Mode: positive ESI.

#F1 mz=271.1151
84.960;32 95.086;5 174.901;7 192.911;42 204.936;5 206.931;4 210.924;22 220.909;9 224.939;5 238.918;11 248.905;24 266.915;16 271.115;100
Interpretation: Reads as inorganic or metal-containing ion. Elutes at 3.2 min.

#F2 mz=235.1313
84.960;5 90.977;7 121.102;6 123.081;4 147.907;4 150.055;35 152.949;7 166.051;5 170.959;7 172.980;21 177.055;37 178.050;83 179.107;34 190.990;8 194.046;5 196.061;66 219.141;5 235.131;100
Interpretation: Tentative composition C12H20NaO3+. Another ion of the same compound would help confirm this. Much of the strong signal is not assigned to this ion. Elutes at 3.4 min.

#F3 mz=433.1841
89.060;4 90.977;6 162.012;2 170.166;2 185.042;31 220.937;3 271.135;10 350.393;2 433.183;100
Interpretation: Ion C21H30NaO8+, likely [M+Na]+ of C21H30O8; structure open. Another ion of the same compound would help confirm this. Elutes at 3.3 min.
Annotated peaks: m/z 433.183 C21H30NaO8+ precursor; m/z 185.042 C6H10NaO5+; m/z 89.060 C4H9O2+

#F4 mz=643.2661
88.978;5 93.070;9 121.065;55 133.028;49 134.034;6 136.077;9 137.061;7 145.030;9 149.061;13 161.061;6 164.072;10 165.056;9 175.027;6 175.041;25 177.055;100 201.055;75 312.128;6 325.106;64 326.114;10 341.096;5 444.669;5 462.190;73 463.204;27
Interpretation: Tentatively Cannabisin E, COc1cc(C(O)C(Oc2ccc(C=CC(=O)NCCc3ccc(O)cc3)cc2OC)C(=O)NCCc2ccc(O)cc2)ccc1O (C36H38N2O9, [M+H]+). Elutes at 3.5 min.
Annotated peaks: m/z 463.204 C30H27N2O3+; m/z 462.190 C27H28NO6+; m/z 325.106 C19H17O5+; m/z 312.128 C11H22NO9+; m/z 201.055 C12H9O3+; m/z 177.055 C10H9O3+; m/z 133.028 C8H5O2+; m/z 121.065 C8H9O+; m/z 93.070 C7H9+
Candidates for C36H38N2O9 [M+H]+, with the chance of each: Cannabisin E, COc1cc(C(O)C(Oc2ccc(C=CC(=O)NCCc3ccc(O)cc3)cc2OC)C(=O)NCCc2ccc(O)cc2)ccc1O 60%; COc1cc(C=CC(=O)NCCc2ccc(O)cc2)cc(OC(C(=O)NCCc2ccc(O)cc2)C(O)c2ccc(O)c(OC)c2)c1 11%; other 29%

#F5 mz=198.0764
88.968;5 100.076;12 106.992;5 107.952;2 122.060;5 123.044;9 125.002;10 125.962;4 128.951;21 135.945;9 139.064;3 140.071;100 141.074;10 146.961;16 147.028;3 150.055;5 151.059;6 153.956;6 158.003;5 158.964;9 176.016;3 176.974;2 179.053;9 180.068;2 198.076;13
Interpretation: Tentative composition C9H12NO4+. The call may need more than this one scan. Elutes at 3.5 min.
Annotated peaks: m/z 198.076 C9H12NO4+ precursor; m/z 150.055 C8H8NO2+ (loss of CH4O2); m/z 140.071 C7H10NO2+ (loss of C2H2O2); m/z 123.044 C7H7O2+ (loss of C2H5NO2); m/z 122.060 C7H8NO+ (loss of C2H4O3); m/z 100.076 C5H10NO+ (loss of C4H2O3)
Candidates for C9H11NO4 [M+H]+, with the chance of each: 2-hydroxy-N-(2-hydroxy-4-methoxyphenyl)acetamide, COc1ccc(NC(=O)CO)c(O)c1 12%; other 88%

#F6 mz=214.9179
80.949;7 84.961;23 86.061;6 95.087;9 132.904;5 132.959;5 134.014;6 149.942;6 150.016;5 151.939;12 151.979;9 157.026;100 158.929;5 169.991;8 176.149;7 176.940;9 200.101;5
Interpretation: Reads as inorganic or metal-containing ion. Elutes at 3.4 min.

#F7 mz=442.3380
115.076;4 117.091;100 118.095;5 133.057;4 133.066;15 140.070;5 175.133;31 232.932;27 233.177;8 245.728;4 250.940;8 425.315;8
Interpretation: Likely PPG (7), CC(O)COC(C)COC(C)COC(C)COC(C)COC(C)COC(C)CO (C21H44O8, [M+NH4]+). Class: Organooxygen compounds. Elutes at 3.5 min.
Annotated peaks: m/z 175.133 C9H19O3+; m/z 117.091 C6H13O2+; m/z 115.076 C6H11O2+
Candidates for C21H44O8 [M+NH4]+, with the chance of each: PPG (7), CC(O)COC(C)COC(C)COC(C)COC(C)COC(C)COC(C)CO 72%; CC(O)COCC(C)OCC(C)OCC(C)OCC(C)OCC(C)OCC(C)O 4%; other 24%

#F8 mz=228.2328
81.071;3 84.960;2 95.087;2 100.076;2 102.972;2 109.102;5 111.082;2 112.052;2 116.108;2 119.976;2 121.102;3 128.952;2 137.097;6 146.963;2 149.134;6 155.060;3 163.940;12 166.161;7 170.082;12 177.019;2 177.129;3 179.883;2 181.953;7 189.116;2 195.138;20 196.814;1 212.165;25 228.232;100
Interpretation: Tentative composition C14H30NO+. A better scan would help confirm this. Elutes at 3.4 min.

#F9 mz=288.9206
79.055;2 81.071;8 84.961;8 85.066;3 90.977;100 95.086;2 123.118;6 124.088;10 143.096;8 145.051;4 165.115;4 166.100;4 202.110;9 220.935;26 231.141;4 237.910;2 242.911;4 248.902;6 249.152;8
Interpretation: Reads as inorganic or metal-containing ion. Elutes at 3.3 min.

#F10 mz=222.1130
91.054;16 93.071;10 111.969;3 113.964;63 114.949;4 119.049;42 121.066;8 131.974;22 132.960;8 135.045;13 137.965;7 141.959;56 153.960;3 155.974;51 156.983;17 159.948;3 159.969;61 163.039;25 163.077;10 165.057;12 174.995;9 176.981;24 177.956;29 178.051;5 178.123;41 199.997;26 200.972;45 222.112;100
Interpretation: Composition C12H16NO3+; not identified further. A better scan would help confirm this. Much of the strong signal is not assigned to this ion. Elutes at 3.1 min.

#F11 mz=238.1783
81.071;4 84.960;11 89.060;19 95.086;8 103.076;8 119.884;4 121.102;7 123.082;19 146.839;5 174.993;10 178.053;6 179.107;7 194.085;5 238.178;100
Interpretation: Low-mass fragments fit 103.076 C5H11O2+, 89.060 C4H9O2+. No formula scored well. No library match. Elutes at 3.4 min.

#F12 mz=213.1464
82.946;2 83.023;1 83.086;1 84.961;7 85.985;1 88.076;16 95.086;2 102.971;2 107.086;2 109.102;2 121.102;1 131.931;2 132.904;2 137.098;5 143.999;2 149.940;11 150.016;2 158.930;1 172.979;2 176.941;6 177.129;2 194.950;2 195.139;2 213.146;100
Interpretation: No formula scored well. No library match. Elutes at 3.4 min.

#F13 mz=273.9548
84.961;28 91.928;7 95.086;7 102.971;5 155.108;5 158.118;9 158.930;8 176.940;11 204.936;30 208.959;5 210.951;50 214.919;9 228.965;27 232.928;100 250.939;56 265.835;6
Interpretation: Reads as inorganic or metal-containing ion. Elutes at 3.4 min.

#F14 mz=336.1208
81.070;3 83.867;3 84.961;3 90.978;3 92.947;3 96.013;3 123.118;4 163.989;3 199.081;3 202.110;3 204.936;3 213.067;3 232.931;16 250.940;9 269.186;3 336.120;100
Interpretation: Composition C18H19NNaO4+; not identified further. Another ion of the same compound would help confirm this. Elutes at 3.1 min.

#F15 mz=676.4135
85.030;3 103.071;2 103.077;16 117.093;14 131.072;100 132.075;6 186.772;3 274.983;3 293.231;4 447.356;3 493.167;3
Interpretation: Tentative composition C30H62NO15+. Elutes at 3.4 min.

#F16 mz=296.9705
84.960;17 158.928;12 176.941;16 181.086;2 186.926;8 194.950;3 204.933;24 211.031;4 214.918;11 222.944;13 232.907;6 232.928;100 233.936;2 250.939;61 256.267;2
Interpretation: Reads as inorganic or metal-containing ion. Elutes at 3.2 min.

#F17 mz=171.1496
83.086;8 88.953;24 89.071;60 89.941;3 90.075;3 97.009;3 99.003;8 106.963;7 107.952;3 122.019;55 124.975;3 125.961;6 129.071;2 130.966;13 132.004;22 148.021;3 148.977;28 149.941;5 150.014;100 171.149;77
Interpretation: Tentative composition C9H19N2O+. The call may need more than this one scan. Much of the strong signal is not assigned to this ion. Elutes at 3.5 min.

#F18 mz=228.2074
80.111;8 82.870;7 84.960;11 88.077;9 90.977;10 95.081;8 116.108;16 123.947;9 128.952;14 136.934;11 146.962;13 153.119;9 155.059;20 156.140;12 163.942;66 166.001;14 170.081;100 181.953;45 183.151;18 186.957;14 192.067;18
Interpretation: Tentative composition C12H26N3O+. A better scan would help confirm this. Elutes at 3.1 min.

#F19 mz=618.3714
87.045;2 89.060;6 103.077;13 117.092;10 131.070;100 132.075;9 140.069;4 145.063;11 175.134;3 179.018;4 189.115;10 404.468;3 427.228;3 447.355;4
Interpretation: Tentative composition C27H56NO14+. Elutes at 3.1 min.
Annotated peaks: m/z 189.115 C12H15NO+•; m/z 131.070 C6H11O3+; m/z 89.060 C4H9O2+

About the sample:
Species: Zea mays
MS platform: Q-Exactive
Preparation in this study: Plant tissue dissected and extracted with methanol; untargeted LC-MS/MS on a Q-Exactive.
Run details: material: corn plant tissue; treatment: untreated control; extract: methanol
Study: Corn-Bacillus Interaction V
Tags: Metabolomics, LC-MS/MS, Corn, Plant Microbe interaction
